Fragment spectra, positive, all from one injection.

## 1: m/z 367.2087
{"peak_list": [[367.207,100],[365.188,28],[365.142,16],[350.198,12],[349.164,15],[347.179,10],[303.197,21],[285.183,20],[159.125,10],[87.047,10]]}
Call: No annotation. Observed at 3.7 min.

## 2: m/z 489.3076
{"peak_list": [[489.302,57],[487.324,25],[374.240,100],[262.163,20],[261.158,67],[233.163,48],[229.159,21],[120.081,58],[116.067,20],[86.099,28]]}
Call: Ion formula probably C26H41N4O5+. A better scan would help confirm this. Observed at 3.8 min.

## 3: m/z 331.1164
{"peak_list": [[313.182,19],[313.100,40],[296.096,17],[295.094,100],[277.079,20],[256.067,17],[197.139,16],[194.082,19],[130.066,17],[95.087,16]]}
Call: Precursor loses 2 H2O to 295.094. Ion formula probably C18H19O6+. Some main peaks are unassigned, so the spectrum may be mixed. Observed at 3.9 min.

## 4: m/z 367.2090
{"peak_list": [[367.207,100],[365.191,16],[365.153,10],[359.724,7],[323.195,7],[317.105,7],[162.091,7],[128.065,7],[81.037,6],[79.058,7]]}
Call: Ion formula probably C20H31O6+. A better scan would help confirm this. Observed at 3.9 min.

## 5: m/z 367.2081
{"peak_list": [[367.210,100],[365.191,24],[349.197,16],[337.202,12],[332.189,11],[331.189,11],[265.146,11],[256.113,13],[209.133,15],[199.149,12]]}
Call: Precursor loses H2O to 349.197, 2 H2O to 331.189. Ion formula probably C20H31O6+. A better scan would help confirm this. Observed at 3.8 min.

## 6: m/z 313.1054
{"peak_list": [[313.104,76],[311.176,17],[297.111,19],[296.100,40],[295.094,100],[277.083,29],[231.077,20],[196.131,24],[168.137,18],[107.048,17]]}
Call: Precursor loses H2O to 295.094, 2 H2O to 277.083. Fragments: 295.094 C18H15O4+, 277.083 C18H13O3+. C18H17O5+; most likely C18H16O5 as [M+H]+. No structure assigned. Observed at 3.8 min.

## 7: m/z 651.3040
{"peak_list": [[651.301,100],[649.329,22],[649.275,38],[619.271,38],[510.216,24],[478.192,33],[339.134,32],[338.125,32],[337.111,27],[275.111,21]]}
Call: C34H43N4O9+; most likely C34H42N4O9 as [M+H]+. No structure assigned. A better scan would help confirm this. Observed at 3.7 min.
Structure candidates for C34H42N4O9 [M+H]+, most likely first: COC(=O)C1C(=O)c2c([nH]c(CC3NC(=O)C(C)=C3CCO)c2C)C1c1[nH]c(CC2NC(=O)C(CCO)=C2C)c(C)c1CCC(=O)O (in silico) (12%) | something else (88%)

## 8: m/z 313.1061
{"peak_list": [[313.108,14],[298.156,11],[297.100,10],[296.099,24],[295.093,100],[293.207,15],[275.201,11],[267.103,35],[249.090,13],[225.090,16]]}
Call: Precursor loses H2O to 295.093, CH2O2 + H2O to 249.090. Ion formula probably C18H17O5+. A better scan would help confirm this. Observed at 3.6 min.

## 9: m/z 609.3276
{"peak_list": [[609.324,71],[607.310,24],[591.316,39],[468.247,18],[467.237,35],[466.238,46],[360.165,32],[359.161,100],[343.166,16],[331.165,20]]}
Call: Precursor loses H2O to 591.316. C33H45N4O7+; most likely C33H44N4O7 as [M+H]+. No structure assigned. A better scan would help confirm this. Observed at 4.0 min.

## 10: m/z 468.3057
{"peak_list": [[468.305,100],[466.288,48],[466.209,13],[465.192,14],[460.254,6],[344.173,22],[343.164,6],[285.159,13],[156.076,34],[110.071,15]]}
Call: Ion formula probably C24H42N3O6+. A better scan would help confirm this. Observed at 3.9 min.

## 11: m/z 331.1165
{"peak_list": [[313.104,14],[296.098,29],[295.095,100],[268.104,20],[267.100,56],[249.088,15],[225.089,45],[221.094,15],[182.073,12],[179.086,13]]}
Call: Precursor loses H2O to 313.104, 2 H2O to 295.095, CH2O2 + H2O to 267.100. Main product ions: 295.095 C18H15O4+, 267.100 C17H15O3+, 225.089 C15H13O2+. C18H19O6+; most likely C18H18O6 as [M+H]+. No structure assigned. Observed at 3.6 min.
Structure candidates for C18H18O6 [M+H]+, most likely first: O=C(O)CCc1ccc(O)c(-c2cc(CCC(=O)O)ccc2O)c1 (25%) | O=C(O)CCc1ccc(Oc2cc(CCC(=O)O)ccc2O)cc1 (8%) | something else (67%)

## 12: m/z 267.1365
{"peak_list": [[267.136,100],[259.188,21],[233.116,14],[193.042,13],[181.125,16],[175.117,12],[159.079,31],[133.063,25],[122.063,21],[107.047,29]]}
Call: Assigned ions: 159.079 C11H11O+, 133.063 C9H9O+, 107.047 C7H7O+. Ion formula probably C18H19O2+. Observed at 4.0 min.

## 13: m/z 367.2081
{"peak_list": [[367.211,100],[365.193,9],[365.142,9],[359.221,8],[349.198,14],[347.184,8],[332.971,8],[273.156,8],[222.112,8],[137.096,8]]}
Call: Precursor loses H2O to 349.198. Ion formula probably C20H31O6+. A better scan would help confirm this. Observed at 3.8 min.

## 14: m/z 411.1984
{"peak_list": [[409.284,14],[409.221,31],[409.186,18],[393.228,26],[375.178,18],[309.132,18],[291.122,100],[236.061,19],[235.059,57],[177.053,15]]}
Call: Precursor loses 2 H2O to 375.178. Observed at 3.9 min.

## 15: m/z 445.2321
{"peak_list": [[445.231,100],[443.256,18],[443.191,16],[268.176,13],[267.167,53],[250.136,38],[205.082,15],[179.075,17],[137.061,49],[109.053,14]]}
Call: Ion formula probably C24H33N2O6+. A better scan would help confirm this. Observed at 3.6 min.

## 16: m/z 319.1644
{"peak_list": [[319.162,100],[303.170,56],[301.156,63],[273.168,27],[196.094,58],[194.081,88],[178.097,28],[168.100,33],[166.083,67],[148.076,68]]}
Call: Ion formula probably C17H23N2O4+. A better scan would help confirm this. Observed at 3.9 min.

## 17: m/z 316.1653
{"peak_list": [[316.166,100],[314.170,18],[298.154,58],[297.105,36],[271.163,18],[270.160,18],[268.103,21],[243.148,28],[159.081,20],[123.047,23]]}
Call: Precursor loses H2O to 298.154, CH2O2 to 270.160. Ion formula probably C17H22N3O3+. A better scan would help confirm this. Observed at 3.6 min.

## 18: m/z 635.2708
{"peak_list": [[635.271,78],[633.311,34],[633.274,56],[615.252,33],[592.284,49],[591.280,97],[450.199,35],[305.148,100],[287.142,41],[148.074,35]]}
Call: Precursor loses CO2 to 591.280. C33H39N4O9+; most likely C33H38N4O9 as [M+H]+. No structure assigned. A better scan would help confirm this. Observed at 3.7 min.

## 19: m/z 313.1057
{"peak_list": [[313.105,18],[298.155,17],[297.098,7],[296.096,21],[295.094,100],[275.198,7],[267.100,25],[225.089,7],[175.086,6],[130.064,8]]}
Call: Precursor loses H2O to 295.094, CH2O2 to 267.100. Ion formula probably C18H17O5+. A better scan would help confirm this. Observed at 3.6 min.

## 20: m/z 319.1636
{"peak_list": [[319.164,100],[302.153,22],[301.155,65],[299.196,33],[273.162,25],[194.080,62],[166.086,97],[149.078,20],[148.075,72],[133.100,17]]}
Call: Precursor loses H2O to 301.155. Fragment formulas: 166.086 C9H12NO2+, 148.075 C9H10NO+. Ion formula probably C17H23N2O4+. Observed at 3.8 min.
Structure candidates for C17H22N2O4 [M+H]+, most likely first: CCc1c(Cc2[nH]c(C(=O)O)c(C)c2CC)[nH]c(C(=O)O)c1C (14%) | something else (86%)

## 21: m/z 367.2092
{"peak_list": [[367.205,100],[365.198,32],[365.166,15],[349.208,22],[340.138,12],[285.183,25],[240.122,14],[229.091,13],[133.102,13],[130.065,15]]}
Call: Fragments with one fitting formula: 130.065 C9H8N+. Possible markers: 130.065 (indole methylene). Observed at 3.7 min.

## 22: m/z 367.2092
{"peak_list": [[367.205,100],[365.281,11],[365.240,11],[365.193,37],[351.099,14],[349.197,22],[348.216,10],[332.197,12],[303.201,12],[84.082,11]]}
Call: Precursor loses H2O to 349.197. Fragments with one fitting formula: 84.082 C5H10N+. Possible markers: 84.082 (lysine or pipecolate immonium). Observed at 3.7 min.

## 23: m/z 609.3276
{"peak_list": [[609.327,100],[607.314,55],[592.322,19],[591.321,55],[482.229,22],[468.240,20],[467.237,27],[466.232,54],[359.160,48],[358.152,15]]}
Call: C33H45N4O7+; most likely C33H44N4O7 as [M+H]+. No structure assigned. A better scan would help confirm this. Observed at 3.9 min.

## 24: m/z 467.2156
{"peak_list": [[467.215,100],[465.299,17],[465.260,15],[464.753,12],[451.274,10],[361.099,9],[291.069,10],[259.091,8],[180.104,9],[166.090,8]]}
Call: Ion formula probably C24H32N2NaO6+. Another ion of the same compound would help confirm this. Observed at 3.6 min.

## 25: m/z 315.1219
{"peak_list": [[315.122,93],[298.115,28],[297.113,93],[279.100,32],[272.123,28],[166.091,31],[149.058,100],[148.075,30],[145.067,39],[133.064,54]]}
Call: Precursor loses H2O to 297.113, 2 H2O to 279.100. Main product ions: 297.113 C18H17O4+, 279.100 C18H15O3+, 149.058 C9H9O2+, 133.064 C9H9O+. C18H19O5+; most likely C18H18O5 as [M+H]+. No structure assigned. Observed at 3.8 min.

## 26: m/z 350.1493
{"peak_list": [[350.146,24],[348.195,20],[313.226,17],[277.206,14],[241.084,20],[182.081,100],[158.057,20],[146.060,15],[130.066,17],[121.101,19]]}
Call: Fragments with one fitting formula: 121.101 C9H13+. Ranked ion formulas (unconfirmed): C20H20N3O3+ (55% of fragment height). The first would be C20H19N3O3 as [M+H]+. Observed at 4.0 min.

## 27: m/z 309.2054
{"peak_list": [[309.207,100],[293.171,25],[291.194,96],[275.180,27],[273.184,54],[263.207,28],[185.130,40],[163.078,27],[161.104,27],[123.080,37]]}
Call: Precursor loses H2O to 291.194, 2 H2O to 273.184. Peaks explained: 293.171 C17H25O4+, 291.194 C18H27O3+, 273.184 C18H25O2+, 123.080 C8H11O+. Ion formula probably C18H29O4+. Observed at 3.8 min.

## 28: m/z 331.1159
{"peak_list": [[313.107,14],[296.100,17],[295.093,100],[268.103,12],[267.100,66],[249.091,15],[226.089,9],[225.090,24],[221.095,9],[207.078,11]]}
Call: Precursor loses 2 H2O to 295.093, CH2O2 + H2O to 267.100. C18H19O6+; most likely C18H18O6 as [M+H]+. No structure assigned. Observed at 3.6 min.
Structure candidates for C18H18O6 [M+H]+, most likely first: O=C(O)CCc1ccc(O)c(-c2cc(CCC(=O)O)ccc2O)c1 (25%) | O=C(O)CCc1ccc(Oc2cc(CCC(=O)O)ccc2O)cc1 (8%) | something else (67%)

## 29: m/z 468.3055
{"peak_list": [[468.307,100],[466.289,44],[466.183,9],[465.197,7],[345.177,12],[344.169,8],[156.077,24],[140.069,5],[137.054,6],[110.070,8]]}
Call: Ion formula probably C24H42N3O6+. A better scan would help confirm this. Observed at 3.9 min.

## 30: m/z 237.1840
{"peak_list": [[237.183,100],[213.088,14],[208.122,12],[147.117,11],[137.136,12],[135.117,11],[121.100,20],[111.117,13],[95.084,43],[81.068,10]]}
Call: Peaks explained: 147.117 C11H15+, 135.117 C10H15+, 121.100 C9H13+, 111.117 C8H15+, 95.084 C7H11+, 81.068 C6H9+. Composition C15H25O2+; not identified further. Observed at 3.7 min.

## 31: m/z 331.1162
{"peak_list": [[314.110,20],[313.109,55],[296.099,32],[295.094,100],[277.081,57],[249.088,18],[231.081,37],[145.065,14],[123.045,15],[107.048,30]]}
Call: Precursor loses 2 H2O to 295.094. Fragments: 295.094 C18H15O4+, 249.088 C17H13O2+, 231.081 C17H11O+, 107.048 C7H7O+. C18H19O6+; most likely C18H18O6 as [M+H]+. No structure assigned. Observed at 3.8 min.

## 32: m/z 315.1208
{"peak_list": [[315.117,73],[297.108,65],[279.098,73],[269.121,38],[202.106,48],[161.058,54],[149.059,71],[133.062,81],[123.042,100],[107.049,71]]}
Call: Precursor loses H2O to 297.108, 2 H2O to 279.098. Observed at 3.8 min.

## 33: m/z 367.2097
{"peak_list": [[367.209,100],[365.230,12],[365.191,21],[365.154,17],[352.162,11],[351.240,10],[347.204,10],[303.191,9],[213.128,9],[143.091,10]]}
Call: Precursor loses CH2O2 + H2O to 303.191. Ion formula probably C20H31O6+. A better scan would help confirm this. Observed at 3.7 min.

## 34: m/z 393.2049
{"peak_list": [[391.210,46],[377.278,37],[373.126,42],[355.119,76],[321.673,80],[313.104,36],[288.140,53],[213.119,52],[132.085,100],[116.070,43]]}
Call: Fragments with one fitting formula: 116.070 C5H10NO2+. Observed at 3.8 min.

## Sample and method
Source: Mus musculus
Instrument: maXis
Sample: strain: C57Bl/6; extract: ethanol-water (9:1); time: 2 months; treatment: normal chow diet; method: reverse phase C18, ESI positive, maXis Impact HD; antibiotics: none; material: feces
Dataset: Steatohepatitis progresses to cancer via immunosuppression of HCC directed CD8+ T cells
